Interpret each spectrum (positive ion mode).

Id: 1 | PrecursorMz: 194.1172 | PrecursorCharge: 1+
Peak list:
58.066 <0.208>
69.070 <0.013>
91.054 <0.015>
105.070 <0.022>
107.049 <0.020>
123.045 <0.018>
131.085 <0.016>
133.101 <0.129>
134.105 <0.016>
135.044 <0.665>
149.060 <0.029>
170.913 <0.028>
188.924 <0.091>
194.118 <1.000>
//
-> Precursor loses C3H9N to 135.044. [M]+ of C11H16NO2; best candidate, uncertain: (4-carboxyphenyl)methyl-trimethylazanium, C[N+](C)(C)Cc1ccc(C(=O)O)cc1. (p = 0.55). Elutes at 167 s.
Candidates for C11H16NO2 [M]+, with the chance of each: (4-carboxyphenyl)methyl-trimethylazanium, C[N+](C)(C)Cc1ccc(C(=O)O)cc1, p=0.55 | (3-carboxyphenyl)methyl-trimethylazanium, C[N+](C)(C)Cc1cccc(C(=O)O)c1, p=0.06 | other, p=0.39

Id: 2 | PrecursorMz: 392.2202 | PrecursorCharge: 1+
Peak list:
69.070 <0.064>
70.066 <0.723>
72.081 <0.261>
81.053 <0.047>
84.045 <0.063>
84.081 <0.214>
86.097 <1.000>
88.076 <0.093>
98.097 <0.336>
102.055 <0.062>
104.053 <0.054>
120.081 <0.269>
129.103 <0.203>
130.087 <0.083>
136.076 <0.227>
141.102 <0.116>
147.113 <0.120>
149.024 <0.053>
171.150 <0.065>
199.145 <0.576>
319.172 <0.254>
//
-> Low-mass fragments fit 136.076 C8H10NO+, 129.103 C6H13N2O+, 120.081 C8H10N+, 98.097 C6H12N+, 86.097 C5H12N+, 84.081 C5H10N+, 72.081 C4H10N+, 70.066 C4H8N+. Commonly read as 136.076 (tyrosine immonium), 120.081 (phenylalanine immonium), 86.097 (leucine or isoleucine immonium), though other structures fit. No confident formula. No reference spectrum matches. Elutes at 168 s.

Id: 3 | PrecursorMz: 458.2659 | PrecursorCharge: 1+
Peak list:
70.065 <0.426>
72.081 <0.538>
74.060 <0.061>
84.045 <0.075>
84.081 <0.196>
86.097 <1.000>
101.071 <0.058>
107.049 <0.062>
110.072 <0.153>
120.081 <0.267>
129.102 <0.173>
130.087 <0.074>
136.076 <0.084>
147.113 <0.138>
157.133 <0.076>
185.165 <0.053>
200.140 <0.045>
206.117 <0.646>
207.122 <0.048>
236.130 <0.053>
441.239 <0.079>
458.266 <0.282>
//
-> Low-mass fragments fit 147.113 C6H15N2O2+, 136.076 C8H10NO+, 129.102 C6H13N2O+, 120.081 C8H10N+, 86.097 C5H12N+, 84.081 C5H10N+, 72.081 C4H10N+, 70.065 C4H8N+. Commonly read as 120.081 (phenylalanine immonium), 86.097 (leucine or isoleucine immonium), 84.081 (lysine or pipecolate immonium), though other structures fit. Tentative formulas, best first: C25H36N3O5+ (score 0.47, explains 97%). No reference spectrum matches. Elutes at 170 s.

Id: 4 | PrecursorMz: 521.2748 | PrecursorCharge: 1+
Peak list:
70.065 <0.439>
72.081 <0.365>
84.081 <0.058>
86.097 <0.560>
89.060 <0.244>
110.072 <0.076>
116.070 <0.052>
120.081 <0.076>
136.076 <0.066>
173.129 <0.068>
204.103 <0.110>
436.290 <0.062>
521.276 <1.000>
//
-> Low-mass fragments fit 173.129 C8H17N2O2+, 136.076 C8H10NO+, 120.081 C8H10N+, 89.060 C4H9O2+, 86.097 C5H12N+, 84.081 C5H10N+, 72.081 C4H10N+, 70.065 C4H8N+. Commonly read as 89.060 (polyethylene glycol unit), 86.097 (leucine or isoleucine immonium), 70.065 (proline immonium), though other structures fit. No confident formula. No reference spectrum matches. Elutes at 170 s.

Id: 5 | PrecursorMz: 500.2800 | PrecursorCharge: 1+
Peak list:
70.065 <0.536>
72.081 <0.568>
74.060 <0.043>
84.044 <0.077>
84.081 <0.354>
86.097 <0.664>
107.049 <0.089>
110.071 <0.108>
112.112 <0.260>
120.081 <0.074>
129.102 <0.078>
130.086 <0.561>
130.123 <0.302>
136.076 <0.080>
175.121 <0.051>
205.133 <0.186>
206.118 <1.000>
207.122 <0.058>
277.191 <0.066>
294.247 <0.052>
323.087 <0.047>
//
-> Low-mass fragments fit 130.123 C7H16NO+, 130.086 C6H12NO2+, 112.112 C7H14N+, 110.071 C5H8N3+, 86.097 C5H12N+, 84.081 C5H10N+, 72.081 C4H10N+, 70.065 C4H8N+. Commonly read as 86.097 (leucine or isoleucine immonium), 84.081 (lysine or pipecolate immonium), 70.065 (proline immonium), though other structures fit. Tentative formulas, best first: C24H42N3O6S+ (score 0.09, explains 95%). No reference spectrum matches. Elutes at 171 s.

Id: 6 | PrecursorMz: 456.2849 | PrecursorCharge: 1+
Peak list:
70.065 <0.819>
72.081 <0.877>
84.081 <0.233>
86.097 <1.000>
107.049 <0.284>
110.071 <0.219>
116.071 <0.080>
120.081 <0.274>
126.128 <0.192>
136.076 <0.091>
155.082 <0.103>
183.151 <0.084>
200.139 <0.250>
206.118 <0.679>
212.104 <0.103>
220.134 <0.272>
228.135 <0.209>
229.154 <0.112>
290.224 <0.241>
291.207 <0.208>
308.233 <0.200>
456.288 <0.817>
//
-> Composition C26H38N3O4+; not identified further. Likely class: Phenols. This scan alone may not settle the call. (p = 0.95). Elutes at 172 s.

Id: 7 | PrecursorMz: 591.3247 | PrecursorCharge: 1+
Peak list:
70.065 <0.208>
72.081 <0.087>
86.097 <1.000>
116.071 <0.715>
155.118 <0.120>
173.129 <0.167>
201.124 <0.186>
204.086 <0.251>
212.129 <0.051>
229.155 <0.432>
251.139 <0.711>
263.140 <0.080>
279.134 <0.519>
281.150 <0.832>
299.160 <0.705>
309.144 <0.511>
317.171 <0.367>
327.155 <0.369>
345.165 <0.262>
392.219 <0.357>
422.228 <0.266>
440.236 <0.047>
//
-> Likely formula C26H46N4O11 ([M+H]+, ion C26H47N4O11+). (p = 0.76). Elutes at 173 s.

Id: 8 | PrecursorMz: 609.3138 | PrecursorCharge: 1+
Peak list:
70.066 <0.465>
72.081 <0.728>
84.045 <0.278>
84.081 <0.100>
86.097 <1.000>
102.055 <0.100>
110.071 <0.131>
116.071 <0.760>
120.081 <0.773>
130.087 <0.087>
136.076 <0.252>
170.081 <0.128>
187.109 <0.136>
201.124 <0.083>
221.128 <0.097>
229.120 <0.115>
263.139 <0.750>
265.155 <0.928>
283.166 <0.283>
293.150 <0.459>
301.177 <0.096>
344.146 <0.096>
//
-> Likely formula C29H44N4O10 ([M+H]+, ion C29H45N4O10+). This scan alone may not settle the call. (p = 0.85). Elutes at 173 s.

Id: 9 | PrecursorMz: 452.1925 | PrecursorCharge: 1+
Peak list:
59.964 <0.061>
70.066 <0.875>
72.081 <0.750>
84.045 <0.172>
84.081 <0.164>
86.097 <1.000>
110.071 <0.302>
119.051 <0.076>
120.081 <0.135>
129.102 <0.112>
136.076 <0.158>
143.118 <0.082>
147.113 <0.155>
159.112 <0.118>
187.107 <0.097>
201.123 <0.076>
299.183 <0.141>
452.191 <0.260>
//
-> Low-mass fragments fit 147.113 C6H15N2O2+, 136.076 C8H10NO+, 110.071 C5H8N3+, 86.097 C5H12N+, 84.081 C5H10N+, 84.045 C4H6NO+, 72.081 C4H10N+, 70.066 C4H8N+. Commonly read as 136.076 (tyrosine immonium), 110.071 (histidine immonium), 86.097 (leucine or isoleucine immonium), though other structures fit. Tentative formulas, best first: C23H26N5O5+ (score 0.43, explains 88%). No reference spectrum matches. Elutes at 174 s.

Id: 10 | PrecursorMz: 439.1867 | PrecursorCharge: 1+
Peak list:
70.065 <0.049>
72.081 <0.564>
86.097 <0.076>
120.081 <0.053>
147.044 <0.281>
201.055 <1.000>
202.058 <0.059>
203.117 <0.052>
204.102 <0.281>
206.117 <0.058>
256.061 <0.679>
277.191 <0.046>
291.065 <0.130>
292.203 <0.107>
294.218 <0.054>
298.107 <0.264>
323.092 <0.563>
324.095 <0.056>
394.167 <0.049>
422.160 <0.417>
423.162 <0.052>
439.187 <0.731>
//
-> Precursor loses NH3 to 422.160. Likely formula C24H26N2O6 ([M+H]+, ion C24H27N2O6+). (p = 0.86). Elutes at 176 s.

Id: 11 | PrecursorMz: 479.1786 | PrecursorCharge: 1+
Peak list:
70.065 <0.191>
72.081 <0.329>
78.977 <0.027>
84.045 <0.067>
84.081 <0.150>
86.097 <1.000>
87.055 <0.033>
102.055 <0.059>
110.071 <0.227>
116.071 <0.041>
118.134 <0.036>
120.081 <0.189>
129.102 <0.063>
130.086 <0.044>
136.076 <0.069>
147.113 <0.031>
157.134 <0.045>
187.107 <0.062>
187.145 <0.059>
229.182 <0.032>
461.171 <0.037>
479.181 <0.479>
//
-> Low-mass fragments fit 120.081 C8H10N+, 110.071 C5H8N3+, 102.055 C4H8NO2+, 86.097 C5H12N+, 84.081 C5H10N+, 84.045 C4H6NO+, 72.081 C4H10N+, 70.065 C4H8N+. Commonly read as 120.081 (phenylalanine immonium), 110.071 (histidine immonium), 86.097 (leucine or isoleucine immonium), though other structures fit. No confident formula. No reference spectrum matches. Elutes at 176 s.

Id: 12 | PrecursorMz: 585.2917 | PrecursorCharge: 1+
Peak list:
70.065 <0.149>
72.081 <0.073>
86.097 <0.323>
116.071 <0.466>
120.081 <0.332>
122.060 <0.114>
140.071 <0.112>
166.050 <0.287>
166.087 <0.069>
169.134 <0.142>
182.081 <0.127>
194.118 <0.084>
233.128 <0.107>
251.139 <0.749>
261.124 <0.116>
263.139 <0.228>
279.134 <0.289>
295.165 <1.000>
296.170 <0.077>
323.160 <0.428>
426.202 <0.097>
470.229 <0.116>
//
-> Low-mass fragments fit 169.134 C9H17N2O+, 120.081 C8H10N+, 116.071 C5H10NO2+, 86.097 C5H12N+, 72.081 C4H10N+, 70.065 C4H8N+. Commonly read as 120.081 (phenylalanine immonium), 86.097 (leucine or isoleucine immonium), though other structures fit. No confident formula. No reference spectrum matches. Elutes at 178 s.

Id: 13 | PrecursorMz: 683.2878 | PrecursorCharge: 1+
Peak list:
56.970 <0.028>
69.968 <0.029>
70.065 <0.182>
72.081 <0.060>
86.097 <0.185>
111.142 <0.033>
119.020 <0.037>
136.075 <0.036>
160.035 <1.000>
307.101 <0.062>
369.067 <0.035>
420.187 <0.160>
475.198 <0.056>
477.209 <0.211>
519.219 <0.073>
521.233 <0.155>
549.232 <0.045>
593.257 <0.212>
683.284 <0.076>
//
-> Low-mass fragments fit 86.097 C5H12N+, 72.081 C4H10N+, 70.065 C4H8N+. Commonly read as 86.097 (leucine or isoleucine immonium), 70.065 (proline immonium), though other structures fit. No confident formula. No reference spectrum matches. Elutes at 178 s.

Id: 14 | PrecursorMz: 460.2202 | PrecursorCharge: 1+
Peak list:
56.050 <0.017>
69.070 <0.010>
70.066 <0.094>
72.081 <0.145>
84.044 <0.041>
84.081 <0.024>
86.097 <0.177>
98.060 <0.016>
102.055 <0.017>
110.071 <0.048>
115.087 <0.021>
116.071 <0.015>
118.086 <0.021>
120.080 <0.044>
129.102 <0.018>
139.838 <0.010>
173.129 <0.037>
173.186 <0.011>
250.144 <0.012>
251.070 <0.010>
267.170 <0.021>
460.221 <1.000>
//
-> Ion formula probably C22H30N5O6+. Another ion of the same compound would help confirm this. (p = 0.70). Elutes at 178 s.

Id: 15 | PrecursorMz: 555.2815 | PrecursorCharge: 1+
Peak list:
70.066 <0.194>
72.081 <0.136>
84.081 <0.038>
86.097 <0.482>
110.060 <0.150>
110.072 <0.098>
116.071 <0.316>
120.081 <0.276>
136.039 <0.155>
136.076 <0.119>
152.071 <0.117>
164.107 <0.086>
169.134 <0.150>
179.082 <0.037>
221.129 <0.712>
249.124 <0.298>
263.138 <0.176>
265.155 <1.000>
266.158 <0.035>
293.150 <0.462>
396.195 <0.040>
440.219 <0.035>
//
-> Likely formula C29H38N4O7 ([M+H]+, ion C29H39N4O7+). Likely class: Carboxylic acids and derivatives. (p = 0.89). Elutes at 178 s.

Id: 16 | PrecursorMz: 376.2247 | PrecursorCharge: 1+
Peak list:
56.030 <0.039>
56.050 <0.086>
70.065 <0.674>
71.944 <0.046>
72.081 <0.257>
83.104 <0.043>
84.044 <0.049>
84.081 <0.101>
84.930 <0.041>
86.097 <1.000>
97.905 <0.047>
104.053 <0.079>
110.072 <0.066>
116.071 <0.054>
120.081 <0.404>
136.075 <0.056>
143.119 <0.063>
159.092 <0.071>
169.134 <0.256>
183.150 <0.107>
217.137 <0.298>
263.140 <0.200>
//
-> Likely formula C20H29N3O4 ([M+H]+, ion C20H30N3O4+). (p = 0.74). Elutes at 179 s.

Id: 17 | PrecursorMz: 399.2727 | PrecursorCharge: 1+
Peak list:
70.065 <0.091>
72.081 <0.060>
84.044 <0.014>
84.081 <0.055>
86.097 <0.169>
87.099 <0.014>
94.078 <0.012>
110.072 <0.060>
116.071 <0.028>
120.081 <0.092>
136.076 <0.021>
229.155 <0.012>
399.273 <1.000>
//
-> Low-mass fragments fit 136.076 C8H10NO+, 120.081 C8H10N+, 116.071 C5H10NO2+, 110.072 C5H8N3+, 86.097 C5H12N+, 84.081 C5H10N+, 72.081 C4H10N+, 70.065 C4H8N+. Commonly read as 120.081 (phenylalanine immonium), 110.072 (histidine immonium), 86.097 (leucine or isoleucine immonium), though other structures fit. No confident formula. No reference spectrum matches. Elutes at 180 s.

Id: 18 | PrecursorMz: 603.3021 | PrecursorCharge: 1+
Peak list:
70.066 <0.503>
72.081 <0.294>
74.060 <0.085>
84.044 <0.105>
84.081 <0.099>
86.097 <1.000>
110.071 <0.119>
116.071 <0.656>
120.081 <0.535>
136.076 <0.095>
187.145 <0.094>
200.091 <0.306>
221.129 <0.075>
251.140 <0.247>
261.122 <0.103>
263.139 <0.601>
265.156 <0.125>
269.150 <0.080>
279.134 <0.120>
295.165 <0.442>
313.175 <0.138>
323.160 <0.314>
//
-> Ion formula probably C30H43N4O9+. Another ion of the same compound would help confirm this. (p = 0.84). Elutes at 180 s.

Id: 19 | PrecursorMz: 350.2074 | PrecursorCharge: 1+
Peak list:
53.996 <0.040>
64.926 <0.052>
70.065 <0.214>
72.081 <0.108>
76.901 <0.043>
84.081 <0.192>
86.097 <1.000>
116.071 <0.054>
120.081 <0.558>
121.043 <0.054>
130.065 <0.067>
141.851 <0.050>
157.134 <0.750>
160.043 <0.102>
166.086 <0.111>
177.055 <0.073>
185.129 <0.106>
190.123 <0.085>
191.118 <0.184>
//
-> Likely formula C18H27N3O4 ([M+H]+, ion C18H28N3O4+). Likely class: Polypeptides. (p = 0.97). Elutes at 181 s.
Candidates for C18H27N3O4 [M+H]+, with the chance of each: Ala-Ile-Phe, CCC(C)C(NC(=O)C(C)N)C(=O)NC(Cc1ccccc1)C(=O)O, p=0.08 | Leu-Ala-Phe, CC(C)CC(N)C(=O)NC(C)C(=O)NC(Cc1ccccc1)C(=O)O, p=0.05 | other, p=0.87

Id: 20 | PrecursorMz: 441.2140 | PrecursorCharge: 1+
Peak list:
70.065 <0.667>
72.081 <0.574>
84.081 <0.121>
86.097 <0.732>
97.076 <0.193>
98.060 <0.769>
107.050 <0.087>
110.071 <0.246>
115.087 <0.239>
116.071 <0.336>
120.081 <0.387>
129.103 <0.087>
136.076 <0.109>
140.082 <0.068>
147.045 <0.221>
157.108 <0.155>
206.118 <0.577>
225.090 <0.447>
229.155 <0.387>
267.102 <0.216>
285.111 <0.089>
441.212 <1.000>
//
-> Likely formula C23H28N4O5 ([M+H]+, ion C23H29N4O5+). (p = 0.72). Elutes at 181 s.
Candidates for C23H28N4O5 [M+H]+, with the chance of each: N=C(N)NCCCCNC(=O)C1c2cc(CCC(=O)O)ccc2OC1c1ccc(O)cc1 (in silico), p=0.13 | N=C(N)NCCCCNC(=O)C1C(c2ccc(O)cc2)C(C(=O)O)C1c1ccc(O)cc1 (in silico), p=0.03 | other, p=0.84

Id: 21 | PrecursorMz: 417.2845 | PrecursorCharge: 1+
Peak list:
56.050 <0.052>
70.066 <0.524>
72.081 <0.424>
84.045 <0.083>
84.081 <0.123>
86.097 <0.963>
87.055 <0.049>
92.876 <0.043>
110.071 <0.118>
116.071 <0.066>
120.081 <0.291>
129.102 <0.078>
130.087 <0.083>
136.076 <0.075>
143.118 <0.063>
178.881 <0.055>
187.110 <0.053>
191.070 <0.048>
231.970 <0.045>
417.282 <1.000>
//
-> Low-mass fragments fit 130.087 C6H12NO2+, 120.081 C8H10N+, 110.071 C5H8N3+, 86.097 C5H12N+, 84.081 C5H10N+, 84.045 C4H6NO+, 72.081 C4H10N+, 70.066 C4H8N+. Commonly read as 120.081 (phenylalanine immonium), 86.097 (leucine or isoleucine immonium), 70.066 (proline immonium), though other structures fit. No confident formula. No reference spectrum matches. Elutes at 182 s.

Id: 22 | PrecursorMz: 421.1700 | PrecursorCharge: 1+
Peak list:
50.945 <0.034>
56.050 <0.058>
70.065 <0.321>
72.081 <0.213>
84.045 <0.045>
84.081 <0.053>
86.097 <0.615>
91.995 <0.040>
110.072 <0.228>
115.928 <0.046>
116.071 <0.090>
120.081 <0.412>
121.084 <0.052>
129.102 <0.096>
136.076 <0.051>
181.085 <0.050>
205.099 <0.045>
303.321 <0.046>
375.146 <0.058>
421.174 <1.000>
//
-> Low-mass fragments fit 129.102 C6H13N2O+, 120.081 C8H10N+, 116.071 C5H10NO2+, 86.097 C5H12N+, 84.081 C5H10N+, 72.081 C4H10N+, 70.065 C4H8N+, 56.050 C3H6N+. Commonly read as 120.081 (phenylalanine immonium), 86.097 (leucine or isoleucine immonium), 70.065 (proline immonium), though other structures fit. Tentative formulas, best first: C23H25N4O2S+ (score 0.13, explains 79%). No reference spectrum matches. Elutes at 182 s.

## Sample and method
Species: Mus musculus
Mass spectrometer: Q Exactive
Preparation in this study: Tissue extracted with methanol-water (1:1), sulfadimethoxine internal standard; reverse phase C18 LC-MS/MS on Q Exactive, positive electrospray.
Extract: methanol-water (1:1)
Method: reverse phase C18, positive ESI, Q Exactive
Title: ABX 3D Mouse Plates 1-16
Keywords: 3DMouse
Accession: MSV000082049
